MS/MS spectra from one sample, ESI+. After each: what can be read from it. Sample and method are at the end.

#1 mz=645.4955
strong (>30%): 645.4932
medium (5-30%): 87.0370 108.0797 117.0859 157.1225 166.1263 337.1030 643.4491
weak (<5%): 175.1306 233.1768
Tentative composition C34H70NaO9+. This ion alone may not settle the call. Elutes at 362 s.

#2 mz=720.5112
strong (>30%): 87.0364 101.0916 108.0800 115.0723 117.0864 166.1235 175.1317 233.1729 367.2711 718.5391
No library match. No confident formula. By mass alone: 166.1235 C10H16NO+. Elutes at 368 s.

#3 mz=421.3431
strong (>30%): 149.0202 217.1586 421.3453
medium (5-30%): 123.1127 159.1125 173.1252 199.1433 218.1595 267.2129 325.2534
Tentative composition C30H45O+. This scan alone may not settle the call. Confidence 0.73. Elutes at 371 s.
Peak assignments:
217.1586 = C15H21O+
325.2534 = C23H33O+ (loss of C7H12)
421.3453 = C30H45O+ precursor

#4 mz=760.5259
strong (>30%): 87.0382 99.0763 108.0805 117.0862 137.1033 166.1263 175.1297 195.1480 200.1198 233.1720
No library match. No confident formula. By mass alone: 108.0805 C7H10N+. Elutes at 376 s.

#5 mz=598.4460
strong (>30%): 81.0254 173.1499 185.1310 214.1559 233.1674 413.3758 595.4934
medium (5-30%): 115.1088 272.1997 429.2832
Tentative composition C30H64NO10+. This scan alone may not settle the call. Elutes at 377 s.

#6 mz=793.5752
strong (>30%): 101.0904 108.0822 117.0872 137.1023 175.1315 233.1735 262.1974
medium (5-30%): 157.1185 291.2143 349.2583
The ion is C44H83NaO8P+. This ion alone may not settle the call. Elutes at 378 s.

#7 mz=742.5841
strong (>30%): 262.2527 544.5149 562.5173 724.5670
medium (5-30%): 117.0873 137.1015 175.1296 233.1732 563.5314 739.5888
Probably HexCer 36:2;O3, C42H79NO9, as [M+H]+. Confidence 0.75. Elutes at 388 s.
Peak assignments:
233.1732 = C12H25O4+
262.2527 = C18H32N+
562.5173 = C36H68NO3+
563.5314 = C37H71O3+
724.5670 = C42H78NO8+ (loss of H2O)

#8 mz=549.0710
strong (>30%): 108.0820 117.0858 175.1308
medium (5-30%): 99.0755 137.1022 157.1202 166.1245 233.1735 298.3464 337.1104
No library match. No confident formula. By mass alone: 108.0820 C7H10N+. Elutes at 392 s.

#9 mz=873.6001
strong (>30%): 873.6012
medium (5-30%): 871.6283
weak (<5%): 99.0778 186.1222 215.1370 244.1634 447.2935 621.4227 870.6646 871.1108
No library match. No confident formula. Elutes at 401 s.

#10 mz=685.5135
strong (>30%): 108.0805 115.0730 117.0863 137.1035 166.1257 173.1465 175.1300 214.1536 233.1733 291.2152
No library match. No confident formula. By mass alone: 108.0805 C7H10N+. Elutes at 407 s.

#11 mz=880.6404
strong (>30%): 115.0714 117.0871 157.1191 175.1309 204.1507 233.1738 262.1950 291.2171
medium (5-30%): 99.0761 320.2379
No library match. No confident formula. Elutes at 412 s.

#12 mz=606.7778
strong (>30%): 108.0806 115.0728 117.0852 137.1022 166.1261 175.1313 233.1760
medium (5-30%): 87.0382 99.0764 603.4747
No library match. No confident formula. By mass alone: 108.0806 C7H10N+. Elutes at 423 s.

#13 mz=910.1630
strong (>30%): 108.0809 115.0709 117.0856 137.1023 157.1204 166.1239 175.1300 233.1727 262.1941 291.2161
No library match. No confident formula. By mass alone: 108.0809 C7H10N+. Elutes at 426 s.

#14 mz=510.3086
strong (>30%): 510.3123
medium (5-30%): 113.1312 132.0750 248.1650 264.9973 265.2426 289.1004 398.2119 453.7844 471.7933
Tentative composition C33H40N3O2+. This scan alone may not settle the call. Elutes at 428 s.

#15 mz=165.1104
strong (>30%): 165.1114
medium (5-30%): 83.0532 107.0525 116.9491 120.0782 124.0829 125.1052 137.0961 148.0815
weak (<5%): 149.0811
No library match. No confident formula. Elutes at 450 s.

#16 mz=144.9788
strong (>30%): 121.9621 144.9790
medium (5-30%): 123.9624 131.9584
Reads as inorganic or metal-containing ion. Confidence 0.80. Elutes at 450 s.

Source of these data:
Source: Homo sapiens
MS platform: maXis
Clinical group: healthy
Material: skin
Title: DrugMetabolism
Keywords: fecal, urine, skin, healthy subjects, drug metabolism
